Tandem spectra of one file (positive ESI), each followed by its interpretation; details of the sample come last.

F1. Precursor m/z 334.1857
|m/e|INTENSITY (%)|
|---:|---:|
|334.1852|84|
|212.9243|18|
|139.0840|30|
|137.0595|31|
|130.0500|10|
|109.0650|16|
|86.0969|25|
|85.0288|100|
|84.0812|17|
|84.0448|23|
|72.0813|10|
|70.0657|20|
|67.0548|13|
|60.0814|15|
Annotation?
Likely the lipid CAR 8:1;O3 (C15H27NO7, [M+H]+). tR 0.6 min.

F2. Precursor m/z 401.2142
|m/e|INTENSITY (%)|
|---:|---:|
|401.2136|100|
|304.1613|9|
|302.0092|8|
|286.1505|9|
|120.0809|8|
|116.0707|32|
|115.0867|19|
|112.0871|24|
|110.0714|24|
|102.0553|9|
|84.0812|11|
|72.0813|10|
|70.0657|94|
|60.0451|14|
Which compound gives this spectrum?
Ion C16H29N6O6+, likely [M+H]+ of C16H28N6O6; structure open. tR 0.5 min.

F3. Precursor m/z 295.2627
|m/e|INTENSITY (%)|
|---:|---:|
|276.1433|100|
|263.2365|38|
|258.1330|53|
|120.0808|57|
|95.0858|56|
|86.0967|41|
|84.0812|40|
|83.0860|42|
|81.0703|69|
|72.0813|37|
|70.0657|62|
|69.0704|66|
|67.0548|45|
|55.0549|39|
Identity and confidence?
Precursor loses CH4O to 263.2365. By mass alone: 81.0703 C6H9+, 70.0657 C4H8N+, 69.0704 C5H9+. tR 0.7 min.

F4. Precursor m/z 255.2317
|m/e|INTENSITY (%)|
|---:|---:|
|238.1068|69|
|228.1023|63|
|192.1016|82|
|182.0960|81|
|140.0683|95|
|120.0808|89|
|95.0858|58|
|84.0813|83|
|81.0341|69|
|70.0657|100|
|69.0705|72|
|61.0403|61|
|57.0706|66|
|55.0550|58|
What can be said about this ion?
By mass alone: 69.0705 C5H9+, 57.0706 C4H9+, 55.0550 C4H7+. tR 0.7 min.

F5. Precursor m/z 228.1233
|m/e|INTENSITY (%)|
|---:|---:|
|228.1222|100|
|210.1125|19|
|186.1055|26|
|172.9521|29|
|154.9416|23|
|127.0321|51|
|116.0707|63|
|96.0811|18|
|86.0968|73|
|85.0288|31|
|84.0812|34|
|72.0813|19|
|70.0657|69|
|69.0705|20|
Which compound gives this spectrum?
Best ion formula, uncertain: C11H18NO4+. tR 0.7 min.

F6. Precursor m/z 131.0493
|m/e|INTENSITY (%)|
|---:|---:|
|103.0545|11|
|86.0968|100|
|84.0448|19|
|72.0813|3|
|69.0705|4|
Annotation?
Precursor loses CO to 103.0545. By mass alone: 103.0545 C8H7+. tR 0.7 min.

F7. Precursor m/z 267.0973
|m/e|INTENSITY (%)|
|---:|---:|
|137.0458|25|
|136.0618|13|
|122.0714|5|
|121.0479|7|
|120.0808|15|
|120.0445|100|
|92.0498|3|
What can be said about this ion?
[M+H]+ of C12H14N2O5, probably Aminobenzoyl-glutamate, Nc1ccc(C(=O)NC(CCC(=O)O)C(=O)O)cc1. Likely class: Carboxylic acids and derivatives. tR 0.6 min.
Structure candidates for C12H14N2O5 [M+H]+, most likely first: Aminobenzoyl-glutamate, Nc1ccc(C(=O)NC(CCC(=O)O)C(=O)O)cc1 72%; other 28%

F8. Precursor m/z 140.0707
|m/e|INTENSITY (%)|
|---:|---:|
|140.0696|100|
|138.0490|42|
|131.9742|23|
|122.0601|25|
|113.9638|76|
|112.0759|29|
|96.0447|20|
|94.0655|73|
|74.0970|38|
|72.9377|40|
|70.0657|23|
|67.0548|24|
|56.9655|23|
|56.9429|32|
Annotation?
Best ion formula, uncertain: C7H10NO2+. This scan alone may not settle the call. tR 0.6 min.

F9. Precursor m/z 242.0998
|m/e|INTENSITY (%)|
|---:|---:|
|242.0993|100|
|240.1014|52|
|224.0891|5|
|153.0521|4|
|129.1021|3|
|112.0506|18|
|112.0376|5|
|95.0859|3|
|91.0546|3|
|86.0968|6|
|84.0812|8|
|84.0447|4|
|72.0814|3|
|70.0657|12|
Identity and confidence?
Best ion formula, uncertain: C9H17NNaO5+. tR 0.6 min.
Structure candidates for C9H17NO5 [M+Na]+, most likely first: pantothenic acid, CC(C)(CO)C(O)C(=O)NCCC(=O)O 17%; other 83%

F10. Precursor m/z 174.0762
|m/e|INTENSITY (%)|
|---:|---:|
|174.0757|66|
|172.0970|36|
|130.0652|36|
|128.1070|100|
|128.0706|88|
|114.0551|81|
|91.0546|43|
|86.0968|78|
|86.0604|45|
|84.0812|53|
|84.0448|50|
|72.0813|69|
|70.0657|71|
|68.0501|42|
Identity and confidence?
Ion formula C7H12NO4+; adduct and structure open. tR 0.6 min.

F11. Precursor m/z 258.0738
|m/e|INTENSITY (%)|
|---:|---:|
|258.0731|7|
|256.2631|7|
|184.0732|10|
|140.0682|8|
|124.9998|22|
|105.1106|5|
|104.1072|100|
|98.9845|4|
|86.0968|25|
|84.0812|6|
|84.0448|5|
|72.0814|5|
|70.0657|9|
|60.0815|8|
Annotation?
Best ion formula, uncertain: C12H13NNaO4+. This ion alone may not settle the call. Much of the strong signal is not assigned to this ion. tR 0.7 min.

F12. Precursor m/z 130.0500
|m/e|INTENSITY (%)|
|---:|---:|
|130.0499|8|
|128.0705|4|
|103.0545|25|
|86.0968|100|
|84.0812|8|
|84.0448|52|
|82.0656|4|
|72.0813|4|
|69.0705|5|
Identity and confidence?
Ion formula C5H8NO3+; adduct and structure open. May be an in-source fragment. Much of the strong signal is not assigned to this ion. tR 0.7 min.

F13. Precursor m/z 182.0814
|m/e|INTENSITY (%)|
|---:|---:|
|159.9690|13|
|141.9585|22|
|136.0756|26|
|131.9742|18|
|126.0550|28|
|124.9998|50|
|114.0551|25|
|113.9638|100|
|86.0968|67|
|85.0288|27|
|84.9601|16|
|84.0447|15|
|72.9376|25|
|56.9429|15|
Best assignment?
Ion formula C9H12NO3+; adduct and structure open. Much of the strong signal is not assigned to this ion. tR 0.7 min.

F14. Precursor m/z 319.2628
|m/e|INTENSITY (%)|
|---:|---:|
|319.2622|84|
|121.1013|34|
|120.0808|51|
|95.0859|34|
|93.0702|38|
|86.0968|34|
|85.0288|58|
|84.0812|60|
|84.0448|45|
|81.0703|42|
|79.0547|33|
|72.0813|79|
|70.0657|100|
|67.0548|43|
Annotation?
By mass alone: 84.0812 C5H10N+, 72.0813 C4H10N+, 70.0657 C4H8N+. tR 0.6 min.

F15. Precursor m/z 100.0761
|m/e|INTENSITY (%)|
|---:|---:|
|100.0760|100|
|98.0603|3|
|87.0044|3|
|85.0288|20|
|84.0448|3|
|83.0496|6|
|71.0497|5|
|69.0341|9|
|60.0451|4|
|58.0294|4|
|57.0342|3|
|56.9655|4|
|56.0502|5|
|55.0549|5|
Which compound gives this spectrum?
Ion formula C5H10NO+; adduct and structure open. tR 0.6 min.

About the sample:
Sample origin: Mus musculus
MS platform: Q Exactive Plus
Time: 17 days after infection
Material: liver
Strain: C3H/HeJ
Treatment: infected, benznidazole
Method: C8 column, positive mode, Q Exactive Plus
Health: acute Chagas disease
Data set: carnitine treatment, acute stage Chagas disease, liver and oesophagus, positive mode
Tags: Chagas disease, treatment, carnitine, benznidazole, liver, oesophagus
